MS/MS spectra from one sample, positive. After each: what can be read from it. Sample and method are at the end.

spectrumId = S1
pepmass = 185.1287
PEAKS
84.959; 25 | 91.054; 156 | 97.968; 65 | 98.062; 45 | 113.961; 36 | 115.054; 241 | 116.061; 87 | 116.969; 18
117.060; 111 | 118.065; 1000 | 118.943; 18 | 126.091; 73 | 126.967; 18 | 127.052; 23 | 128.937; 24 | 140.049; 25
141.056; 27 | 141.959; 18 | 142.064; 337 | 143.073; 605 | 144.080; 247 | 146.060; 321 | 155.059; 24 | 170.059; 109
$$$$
Ion formula probably C9H17N2O2+. Some main peaks are unassigned, so the spectrum may be mixed. Observed at 1.2 min.

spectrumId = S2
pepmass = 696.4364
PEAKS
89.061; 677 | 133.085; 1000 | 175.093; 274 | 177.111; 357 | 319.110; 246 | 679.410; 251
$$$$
Neutral losses: NH3 to 679.410. Ion formula probably C30H66NO16+. This scan alone may not settle the call. Observed at 4.1 min.

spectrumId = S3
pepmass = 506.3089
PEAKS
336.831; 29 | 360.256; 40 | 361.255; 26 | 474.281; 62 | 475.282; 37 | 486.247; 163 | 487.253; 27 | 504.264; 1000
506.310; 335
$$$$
Ion formula probably C26H45NNaO7+. This ion alone may not settle the call. Some main peaks are unassigned, so the spectrum may be mixed. Observed at 5.3 min.

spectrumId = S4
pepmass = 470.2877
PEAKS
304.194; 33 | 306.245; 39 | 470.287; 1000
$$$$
The ion is C26H41NNaO5+. This ion alone may not settle the call. Observed at 5.7 min.

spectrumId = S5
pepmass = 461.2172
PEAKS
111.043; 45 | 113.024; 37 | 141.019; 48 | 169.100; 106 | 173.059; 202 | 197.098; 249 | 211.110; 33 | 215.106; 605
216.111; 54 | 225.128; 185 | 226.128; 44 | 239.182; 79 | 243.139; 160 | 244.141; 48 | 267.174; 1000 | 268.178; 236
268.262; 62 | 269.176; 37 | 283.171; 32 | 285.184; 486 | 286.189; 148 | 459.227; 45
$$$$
Neutral losses: C6H8O6 to 285.184. C25H33O8+; most likely C25H32O8 as [M+H]+. No structure assigned. (p = 0.85). Observed at 5.7 min.

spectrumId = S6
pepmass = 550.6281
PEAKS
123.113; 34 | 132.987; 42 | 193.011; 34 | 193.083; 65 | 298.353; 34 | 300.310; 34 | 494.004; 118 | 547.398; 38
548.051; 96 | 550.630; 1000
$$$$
Ion formula probably C38H80N+. Observed at 11.1 min.

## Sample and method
Sample origin: Homo sapiens
MS platform: maXis
Preparation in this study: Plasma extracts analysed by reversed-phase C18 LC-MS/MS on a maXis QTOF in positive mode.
Material: blood plasma
Method: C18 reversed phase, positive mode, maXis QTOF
Study: ONR - Human-Plasma - QTOF
